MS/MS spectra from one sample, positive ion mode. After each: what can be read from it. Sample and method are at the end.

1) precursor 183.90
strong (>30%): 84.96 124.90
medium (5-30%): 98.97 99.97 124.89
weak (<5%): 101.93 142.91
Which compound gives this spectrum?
Reads as inorganic or metal-containing ion. tR 2.4 min.

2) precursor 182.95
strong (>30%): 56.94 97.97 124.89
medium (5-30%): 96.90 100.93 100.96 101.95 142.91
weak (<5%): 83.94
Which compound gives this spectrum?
Reads as inorganic or metal-containing ion. tR 3.1 min.

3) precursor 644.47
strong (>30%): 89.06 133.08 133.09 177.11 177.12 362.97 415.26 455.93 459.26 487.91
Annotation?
Ion formula probably C35H66NO9+. tR 10.5 min.

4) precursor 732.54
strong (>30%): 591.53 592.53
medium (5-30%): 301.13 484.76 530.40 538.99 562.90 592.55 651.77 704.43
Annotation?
Tentatively the lipid PE 35:1 (C40H78NO8P, [M+H]+). tR 11.3 min.

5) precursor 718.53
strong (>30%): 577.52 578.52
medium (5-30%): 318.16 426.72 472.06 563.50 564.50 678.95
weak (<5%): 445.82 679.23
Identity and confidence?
Ion formula probably C39H77NO8P+. tR 11.7 min.

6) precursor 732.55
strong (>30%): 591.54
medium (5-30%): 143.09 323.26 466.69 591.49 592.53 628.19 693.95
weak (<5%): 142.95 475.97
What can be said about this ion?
Tentatively the lipid PE 35:1 (C40H78NO8P, [M+H]+). tR 12.9 min.

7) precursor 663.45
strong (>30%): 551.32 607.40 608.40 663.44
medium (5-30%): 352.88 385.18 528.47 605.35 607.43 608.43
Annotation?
Ion formula probably C42H64O4P+. This scan alone may not settle the call. tR 13.6 min.

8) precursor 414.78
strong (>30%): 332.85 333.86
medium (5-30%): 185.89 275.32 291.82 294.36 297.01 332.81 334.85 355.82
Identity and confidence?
Reads as inorganic or metal-containing ion. tR 16.7 min.

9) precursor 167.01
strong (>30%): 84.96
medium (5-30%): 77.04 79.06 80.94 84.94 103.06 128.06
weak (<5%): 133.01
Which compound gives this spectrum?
Reads as inorganic or metal-containing ion. tR 17.4 min.

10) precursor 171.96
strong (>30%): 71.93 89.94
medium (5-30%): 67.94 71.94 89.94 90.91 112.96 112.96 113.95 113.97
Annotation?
Reads as inorganic or metal-containing ion. This scan alone may not settle the call. tR 17.5 min.

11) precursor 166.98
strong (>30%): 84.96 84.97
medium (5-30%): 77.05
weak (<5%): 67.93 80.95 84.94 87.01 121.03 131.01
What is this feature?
Reads as inorganic or metal-containing ion. tR 18.0 min.

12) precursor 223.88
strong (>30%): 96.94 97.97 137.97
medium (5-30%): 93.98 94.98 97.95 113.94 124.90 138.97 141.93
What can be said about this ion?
Reads as inorganic or metal-containing ion. tR 18.1 min.

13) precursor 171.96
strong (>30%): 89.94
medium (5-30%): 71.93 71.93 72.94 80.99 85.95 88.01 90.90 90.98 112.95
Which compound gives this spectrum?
Reads as inorganic or metal-containing ion. tR 18.4 min.

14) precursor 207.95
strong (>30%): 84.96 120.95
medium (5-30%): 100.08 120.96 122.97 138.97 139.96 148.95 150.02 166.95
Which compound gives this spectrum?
Reads as inorganic or metal-containing ion. tR 19.0 min.

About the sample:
Source given for the study: cover crops
Preparation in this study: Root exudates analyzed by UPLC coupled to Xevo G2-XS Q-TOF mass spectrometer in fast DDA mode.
This injection: material: root exudate
Project: CoverCrop RootExudates LCMS/MS DDA
